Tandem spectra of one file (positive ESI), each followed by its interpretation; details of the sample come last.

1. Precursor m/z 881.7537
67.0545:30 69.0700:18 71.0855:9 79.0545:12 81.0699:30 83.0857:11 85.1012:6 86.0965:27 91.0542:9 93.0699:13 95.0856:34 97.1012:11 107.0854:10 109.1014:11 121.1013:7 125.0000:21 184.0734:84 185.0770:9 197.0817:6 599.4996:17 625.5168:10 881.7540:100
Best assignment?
Small ions: 121.1013 C9H13+, 109.1014 C8H13+, 107.0854 C8H11+, 97.1012 C7H13+, 95.0856 C7H11+, 93.0699 C7H9+, 91.0542 C7H7+, 86.0965 C5H12N+, 85.1012 C6H13+, 83.0857 C6H11+, 81.0699 C6H9+, 79.0545 C6H7+, 71.0855 C5H11+, 69.0700 C5H9+, 67.0545 C5H7+. RT = 328 s

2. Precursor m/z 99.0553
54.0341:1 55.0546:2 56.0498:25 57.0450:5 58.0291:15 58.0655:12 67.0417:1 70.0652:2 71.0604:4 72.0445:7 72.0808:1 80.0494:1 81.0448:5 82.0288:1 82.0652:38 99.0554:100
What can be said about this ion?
Tentative composition C4H7N2O+. (p = 0.75). RT = 328 s.
Peak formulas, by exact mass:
- 56.0498 C3H6N+ loss of HNCO
- 57.0450 C2H5N2+ loss of C2H2O
- 58.0291 C2H4NO+ loss of C2H3N
- 71.0604 C3H7N2+ loss of CO
- 72.0445 C3H6NO+ loss of HCN
- 81.0448 C4H5N2+ loss of H2O
- 99.0554 precursor

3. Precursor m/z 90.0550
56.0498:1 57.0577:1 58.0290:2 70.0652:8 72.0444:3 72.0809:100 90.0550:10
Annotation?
Ion formula C3H8NO2+; adduct and structure open. Some main peaks are unassigned, so the spectrum may be mixed. RT = 328 s

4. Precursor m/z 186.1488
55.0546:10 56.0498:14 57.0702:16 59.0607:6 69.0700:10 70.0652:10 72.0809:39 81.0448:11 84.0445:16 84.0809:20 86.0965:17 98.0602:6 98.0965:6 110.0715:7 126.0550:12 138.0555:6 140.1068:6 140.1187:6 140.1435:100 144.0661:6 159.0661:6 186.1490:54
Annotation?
C10H20NO2+; most likely C10H19NO2 as [M+H]+. No structure assigned. (p = 0.82). RT = 329 s.
Possible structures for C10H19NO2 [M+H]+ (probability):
- 3-methyl-2-(pent-4-enylamino)butanoic acid, C=CCCCNC(C(=O)O)C(C)C (6%)
- 2-(cyclopentylamino)-3-methylbutanoic acid, CC(C)C(NC1CCCC1)C(=O)O (5%)
- 3-methyl-2-(3-methylbut-2-enylamino)butanoic acid, CC(C)=CCNC(C(=O)O)C(C)C (4%)
- something else (85%)
Peak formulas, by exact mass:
- 55.0546 C4H7+
- 56.0498 C3H6N+
- 57.0702 C4H9+
- 69.0700 C5H9+
- 70.0652 C4H8N+
- 72.0809 C4H10N+
- 84.0445 C4H6NO+
- 84.0809 C5H10N+
- 86.0965 C5H12N+
- 98.0602 C5H8NO+ loss of C5H12O
- 98.0965 C6H12N+ loss of C4H8O2
- 140.1068 C8H14NO+ loss of C2H6O
- 140.1435 C9H18N+ loss of CH2O2
- 186.1490 precursor

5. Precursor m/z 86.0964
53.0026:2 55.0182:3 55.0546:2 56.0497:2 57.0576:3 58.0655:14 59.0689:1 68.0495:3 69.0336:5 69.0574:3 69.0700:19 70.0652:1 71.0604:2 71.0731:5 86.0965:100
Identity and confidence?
C5H12N+; most likely C5H11N as [M+H]+. No structure assigned. Likely class: Organonitrogen compounds. (p = 0.79). RT = 329 s.
Peak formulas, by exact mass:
- 55.0546 C4H7+ loss of CH5N
- 56.0497 C3H6N+ loss of C2H6
- 58.0655 C3H8N+ loss of C2H4
- 69.0700 C5H9+ loss of NH3
- 70.0652 C4H8N+ loss of CH4
- 86.0965 precursor

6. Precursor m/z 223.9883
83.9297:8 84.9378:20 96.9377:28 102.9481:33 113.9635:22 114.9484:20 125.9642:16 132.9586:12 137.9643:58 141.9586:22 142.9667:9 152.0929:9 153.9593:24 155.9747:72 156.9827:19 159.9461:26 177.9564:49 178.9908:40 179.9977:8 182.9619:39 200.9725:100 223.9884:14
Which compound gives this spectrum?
Likely inorganic or metal-containing ion. A better scan would help confirm this. (p = 0.78). RT = 329 s

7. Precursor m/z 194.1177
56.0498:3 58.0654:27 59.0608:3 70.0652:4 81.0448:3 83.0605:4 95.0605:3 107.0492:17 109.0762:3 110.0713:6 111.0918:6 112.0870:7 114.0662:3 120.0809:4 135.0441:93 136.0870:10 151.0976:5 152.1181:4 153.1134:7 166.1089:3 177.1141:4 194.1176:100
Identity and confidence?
C11H16NO2+; most likely C11H15NO2 as [M+H]+. No structure assigned. (p = 0.85). RT = 334 s.
Peak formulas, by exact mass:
- 58.0654 C3H8N+
- 107.0492 C7H7O+ loss of C4H9NO
- 135.0441 C8H7O2+ loss of C3H9N
- 194.1176 precursor

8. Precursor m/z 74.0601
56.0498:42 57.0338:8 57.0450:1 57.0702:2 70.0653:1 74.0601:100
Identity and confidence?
[M+H]+ of C3H7NO; best candidate, uncertain: Aminoacetone, CC(=O)CN. (p = 0.52). RT = 334 s.
Possible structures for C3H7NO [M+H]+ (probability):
- Aminoacetone, CC(=O)CN (52%)
- something else (48%)
Peak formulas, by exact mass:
- 56.0498 C3H6N+ loss of H2O
- 57.0338 C3H5O+ loss of NH3
- 74.0601 precursor

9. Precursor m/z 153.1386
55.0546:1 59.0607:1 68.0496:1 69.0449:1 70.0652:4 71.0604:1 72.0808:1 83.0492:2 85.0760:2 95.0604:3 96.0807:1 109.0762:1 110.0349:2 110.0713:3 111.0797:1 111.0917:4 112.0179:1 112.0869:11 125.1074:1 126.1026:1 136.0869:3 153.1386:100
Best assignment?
Tentative composition C9H17N2+. RT = 335 s

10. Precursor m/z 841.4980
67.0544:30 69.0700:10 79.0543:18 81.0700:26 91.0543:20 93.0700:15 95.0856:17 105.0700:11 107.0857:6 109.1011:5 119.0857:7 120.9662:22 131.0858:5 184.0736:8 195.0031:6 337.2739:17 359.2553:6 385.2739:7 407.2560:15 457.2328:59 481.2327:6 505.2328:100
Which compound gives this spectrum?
C46H75NaO10P+; most likely C46H75O10P as [M+Na]+. No structure assigned. Likely class: Glycerophospholipids. (p = 0.86). RT = 337 s.
Peak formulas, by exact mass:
- 67.0544 C5H7+
- 69.0700 C5H9+
- 79.0543 C6H7+
- 81.0700 C6H9+
- 91.0543 C7H7+
- 93.0700 C7H9+
- 95.0856 C7H11+
- 105.0700 C8H9+
- 107.0857 C8H11+
- 109.1011 C8H13+
- 119.0857 C9H11+
- 131.0858 C10H11+
- 195.0031 C3H9NaO6P+
- 337.2739 C21H37O3+
- 359.2553 C21H36NaO3+
- 385.2739 C25H37O3+
- 457.2328 C21H39NaO7P+
- 481.2327 C23H39NaO7P+
- 505.2328 C25H39NaO7P+

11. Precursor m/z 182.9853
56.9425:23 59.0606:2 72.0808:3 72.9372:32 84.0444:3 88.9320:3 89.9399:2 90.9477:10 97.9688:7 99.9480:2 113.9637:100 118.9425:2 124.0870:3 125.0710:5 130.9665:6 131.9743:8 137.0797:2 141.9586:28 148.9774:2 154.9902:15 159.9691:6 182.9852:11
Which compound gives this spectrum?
Likely inorganic or metal-containing ion. (p = 0.80). RT = 338 s

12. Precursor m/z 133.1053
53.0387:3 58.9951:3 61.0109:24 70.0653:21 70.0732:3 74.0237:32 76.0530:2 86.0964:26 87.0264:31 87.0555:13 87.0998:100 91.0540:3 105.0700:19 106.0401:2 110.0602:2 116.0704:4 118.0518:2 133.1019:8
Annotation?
Ion formula C6H14NO2+; adduct and structure open. What was isolated is the M+1 isotope of that ion. RT = 338 s

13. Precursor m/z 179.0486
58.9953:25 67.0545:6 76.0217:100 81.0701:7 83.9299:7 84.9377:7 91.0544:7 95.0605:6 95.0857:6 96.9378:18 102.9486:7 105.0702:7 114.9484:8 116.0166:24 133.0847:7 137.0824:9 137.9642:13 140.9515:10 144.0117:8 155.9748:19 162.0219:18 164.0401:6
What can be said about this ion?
[M+H]+ of C5H10N2O3S; probably Cys-gly, NC(CS)C(=O)NCC(=O)O or a near isomer. Likely class: Carboxylic acids and derivatives. (p = 0.84). RT = 339 s.
Possible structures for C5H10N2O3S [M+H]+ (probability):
- Cys-gly, NC(CS)C(=O)NCC(=O)O (84%)
- something else (16%)
Peak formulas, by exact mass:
- 58.9953 C2H3S+
- 67.0545 C5H7+
- 76.0217 C2H6NS+
- 95.0605 C5H7N2+ loss of H4O3S
- 116.0166 C4H6NOS+ loss of CH5NO2
- 144.0117 C5H6NO2S+ loss of H2O + NH3
- 162.0219 C5H8NO3S+ loss of NH3

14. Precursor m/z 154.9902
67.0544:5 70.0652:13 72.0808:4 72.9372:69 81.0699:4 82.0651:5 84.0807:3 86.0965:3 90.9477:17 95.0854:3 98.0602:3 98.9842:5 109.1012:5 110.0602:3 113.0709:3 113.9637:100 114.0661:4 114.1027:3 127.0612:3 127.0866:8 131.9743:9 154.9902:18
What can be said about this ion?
Likely inorganic or metal-containing ion. (p = 0.80). RT = 341 s

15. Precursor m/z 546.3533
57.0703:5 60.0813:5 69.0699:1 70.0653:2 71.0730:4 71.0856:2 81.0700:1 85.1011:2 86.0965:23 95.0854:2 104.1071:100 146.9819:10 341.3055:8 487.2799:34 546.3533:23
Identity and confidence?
C26H54NNaO7P+; most likely C26H54NO7P as [M+Na]+. No structure assigned. Likely class: Glycerophospholipids. (p = 0.99). RT = 341 s.
Peak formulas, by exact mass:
- 57.0703 C4H9+
- 60.0813 C3H10N+
- 86.0965 C5H12N+
- 104.1071 C5H14NO+
- 146.9819 C2H5NaO4P+
- 341.3055 C21H41O3+
- 487.2799 C23H45NaO7P+ loss of C3H9N
- 546.3533 precursor

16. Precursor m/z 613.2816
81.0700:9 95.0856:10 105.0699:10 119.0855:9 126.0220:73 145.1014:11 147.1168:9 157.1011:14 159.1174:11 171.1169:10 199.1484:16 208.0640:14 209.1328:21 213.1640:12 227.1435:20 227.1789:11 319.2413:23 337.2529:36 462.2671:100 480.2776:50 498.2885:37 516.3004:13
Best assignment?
Ion formula C26H49N2O10S2+; adduct and structure open. Likely class: Steroids and steroid derivatives. (p = 0.97). RT = 343 s.
Peak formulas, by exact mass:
- 81.0700 C6H9+
- 95.0856 C7H11+
- 105.0699 C8H9+
- 119.0855 C9H11+
- 126.0220 C2H8NO3S+
- 145.1014 C11H13+
- 147.1168 C11H15+
- 157.1011 C12H13+
- 159.1174 C12H15+
- 171.1169 C13H15+
- 199.1484 C15H19+
- 208.0640 C7H14NO4S+
- 213.1640 C16H21+
- 227.1435 C16H19O+
- 227.1789 C17H23+
- 516.3004 C26H46NO7S+ loss of H3NO3S

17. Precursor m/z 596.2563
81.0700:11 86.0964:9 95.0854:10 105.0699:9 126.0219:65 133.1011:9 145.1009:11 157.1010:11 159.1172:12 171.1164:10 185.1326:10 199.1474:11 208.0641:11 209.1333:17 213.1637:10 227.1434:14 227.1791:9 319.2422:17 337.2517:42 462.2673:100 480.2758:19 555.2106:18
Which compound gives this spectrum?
Tentative composition C26H46NO10S2+. Likely class: Steroids and steroid derivatives. (p = 0.90). RT = 344 s.
Peak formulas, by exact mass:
- 81.0700 C6H9+
- 86.0964 C5H12N+
- 95.0854 C7H11+
- 105.0699 C8H9+
- 126.0219 C2H8NO3S+
- 133.1011 C10H13+
- 145.1009 C11H13+
- 157.1010 C12H13+
- 159.1172 C12H15+
- 171.1164 C13H15+
- 185.1326 C14H17+
- 199.1474 C15H19+
- 208.0641 C7H14NO4S+
- 209.1333 C16H17+
- 213.1637 C16H21+
- 227.1434 C16H19O+
- 227.1791 C17H23+
- 319.2422 C24H31+
- 337.2517 C24H33O+

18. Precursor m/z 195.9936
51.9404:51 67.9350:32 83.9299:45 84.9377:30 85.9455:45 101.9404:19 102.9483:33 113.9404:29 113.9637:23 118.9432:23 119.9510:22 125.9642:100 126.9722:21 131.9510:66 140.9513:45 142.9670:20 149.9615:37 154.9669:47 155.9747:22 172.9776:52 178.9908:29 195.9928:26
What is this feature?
Likely inorganic or metal-containing ion. (p = 0.80). RT = 344 s

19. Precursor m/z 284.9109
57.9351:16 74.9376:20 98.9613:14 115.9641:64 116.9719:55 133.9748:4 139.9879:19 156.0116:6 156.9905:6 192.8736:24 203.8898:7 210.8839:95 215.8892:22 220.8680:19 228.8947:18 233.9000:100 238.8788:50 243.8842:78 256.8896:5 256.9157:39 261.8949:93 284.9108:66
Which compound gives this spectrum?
Likely inorganic or metal-containing ion. (p = 0.80). RT = 344 s

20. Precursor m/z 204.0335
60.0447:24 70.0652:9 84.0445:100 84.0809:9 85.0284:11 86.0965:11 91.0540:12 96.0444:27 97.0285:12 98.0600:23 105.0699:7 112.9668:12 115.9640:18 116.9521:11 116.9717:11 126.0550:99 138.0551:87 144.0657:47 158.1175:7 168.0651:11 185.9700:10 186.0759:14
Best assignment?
Small ions: 144.0657 C6H10NO3+, 138.0551 C7H8NO2+, 126.0550 C6H8NO2+, 98.0600 C5H8NO+, 97.0285 C5H5O2+, 96.0444 C5H6NO+, 85.0284 C4H5O2+, 84.0809 C5H10N+, 84.0445 C4H6NO+, 70.0652 C4H8N+, 60.0447 C2H6NO+. RT = 344 s

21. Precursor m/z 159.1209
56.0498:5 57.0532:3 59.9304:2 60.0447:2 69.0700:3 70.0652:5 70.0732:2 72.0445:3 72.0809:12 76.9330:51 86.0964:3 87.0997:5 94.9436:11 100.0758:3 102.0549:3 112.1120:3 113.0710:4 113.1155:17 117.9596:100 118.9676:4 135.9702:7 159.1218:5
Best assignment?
Ion formula C8H16NO2+; adduct and structure open. What was isolated is the M+1 isotope of that ion. RT = 345 s

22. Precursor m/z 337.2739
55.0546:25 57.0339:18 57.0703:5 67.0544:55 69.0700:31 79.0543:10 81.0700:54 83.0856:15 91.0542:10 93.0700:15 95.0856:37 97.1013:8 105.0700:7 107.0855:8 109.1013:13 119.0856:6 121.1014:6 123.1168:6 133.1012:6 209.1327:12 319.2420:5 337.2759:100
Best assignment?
Formula candidates: C21H37O3+ 0.89. Under C21H37O3+: fragment formulas: 133.1012 C10H13+, 123.1168 C9H15+, 121.1014 C9H13+, 119.0856 C9H11+, 109.1013 C8H13+, 107.0855 C8H11+, 105.0700 C8H9+, 97.1013 C7H13+, 95.0856 C7H11+, 93.0700 C7H9+, 91.0542 C7H7+, 83.0856 C6H11+, 81.0700 C6H9+, 79.0543 C6H7+, 69.0700 C5H9+, 67.0544 C5H7+, 57.0703 C4H9+, 57.0339 C3H5O+, 55.0546 C4H7+. RT = 346 s

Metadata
Source: Mus musculus
Acquired on: Q Exactive
This injection: material: small intestine tissue; health: healthy; distance from anus: 25 cm; setting: jejunum; time: 89 days post infection; treatment: uninfected control; method: C8 reverse phase, positive mode, Q Exactive ddMS2
Dataset: Mice GIMap Small-Intestine Positive
Repository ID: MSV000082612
